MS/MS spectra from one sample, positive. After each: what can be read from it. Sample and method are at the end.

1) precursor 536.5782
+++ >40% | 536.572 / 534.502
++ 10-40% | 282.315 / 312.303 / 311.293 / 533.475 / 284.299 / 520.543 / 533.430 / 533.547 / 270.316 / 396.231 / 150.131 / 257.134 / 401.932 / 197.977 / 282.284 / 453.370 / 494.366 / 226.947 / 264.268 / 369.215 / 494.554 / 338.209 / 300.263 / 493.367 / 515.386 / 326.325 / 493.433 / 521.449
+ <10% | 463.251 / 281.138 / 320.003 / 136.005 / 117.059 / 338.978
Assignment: Tentative composition C36H74NO+. A better scan would help confirm this. Much of the strong signal is not assigned to this ion. Retention 14.4 min.

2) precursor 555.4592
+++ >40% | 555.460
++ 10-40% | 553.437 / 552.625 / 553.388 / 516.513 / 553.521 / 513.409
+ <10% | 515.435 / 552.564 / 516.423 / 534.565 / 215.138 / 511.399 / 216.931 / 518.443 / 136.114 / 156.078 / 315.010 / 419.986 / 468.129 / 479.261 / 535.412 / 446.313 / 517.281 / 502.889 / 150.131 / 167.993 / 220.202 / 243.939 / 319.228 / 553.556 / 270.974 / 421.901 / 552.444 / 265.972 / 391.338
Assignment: Mass differences fit C3H6 to 513.409. Retention 14.4 min.

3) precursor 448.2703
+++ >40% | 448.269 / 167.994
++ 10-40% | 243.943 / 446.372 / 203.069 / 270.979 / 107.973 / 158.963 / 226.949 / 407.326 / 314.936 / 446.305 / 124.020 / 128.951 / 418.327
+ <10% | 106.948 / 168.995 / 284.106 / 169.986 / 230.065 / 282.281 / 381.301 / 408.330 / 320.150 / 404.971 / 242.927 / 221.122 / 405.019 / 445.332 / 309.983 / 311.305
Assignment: Tentative composition C25H38NO6+. Retention 14.4 min.

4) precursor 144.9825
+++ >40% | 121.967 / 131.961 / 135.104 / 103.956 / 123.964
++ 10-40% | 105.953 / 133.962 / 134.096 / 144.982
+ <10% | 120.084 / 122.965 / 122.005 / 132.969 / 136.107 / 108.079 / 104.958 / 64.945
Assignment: Reads as inorganic or metal-containing ion. (p = 0.80). Retention 14.4 min.

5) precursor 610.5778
+++ >40% | 310.310 [C20H40NO+] / 328.320 [C20H42NO2+]
++ 10-40% | 592.564 [C38H74NO3+ (loss of H2O)] / 311.313 / 593.568 / 150.126 [C10H16N+]
+ <10% | 594.575 / 608.597 / 608.511 / 135.004 / 329.324 / 474.942 / 607.455 / 569.457 / 270.978 / 567.444 / 406.949 / 565.435 / 197.202 / 341.194 / 149.002 / 172.109 / 226.169 / 590.383 / 608.393 / 283.266 / 309.293 / 593.917 / 231.183 / 265.978 / 326.335 / 527.972 / 274.217 / 296.324 / 610.578 [C38H76NO4+ (precursor)] / 166.033
Assignment: Likely formula C38H75NO4 ([M+H]+, ion C38H76NO4+). (p = 0.94). Retention 14.3 min.

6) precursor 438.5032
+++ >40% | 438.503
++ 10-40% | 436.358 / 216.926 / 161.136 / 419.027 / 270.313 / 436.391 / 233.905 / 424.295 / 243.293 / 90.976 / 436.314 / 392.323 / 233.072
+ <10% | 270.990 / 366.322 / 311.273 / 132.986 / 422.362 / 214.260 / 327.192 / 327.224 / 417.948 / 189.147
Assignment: Tentative composition C30H64N+. A better scan would help confirm this. Retention 14.5 min.

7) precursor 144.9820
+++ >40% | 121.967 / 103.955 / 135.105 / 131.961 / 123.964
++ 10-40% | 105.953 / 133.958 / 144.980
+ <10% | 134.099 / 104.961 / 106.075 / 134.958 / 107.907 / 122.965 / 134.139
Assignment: Reads as inorganic or metal-containing ion. (p = 0.80). Retention 14.3 min.

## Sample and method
Source: Streptococcus vestibularis
Instrument: maXis
Material: biofilm extract
Project: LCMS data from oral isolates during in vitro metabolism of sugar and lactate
Keywords: oral bacteria
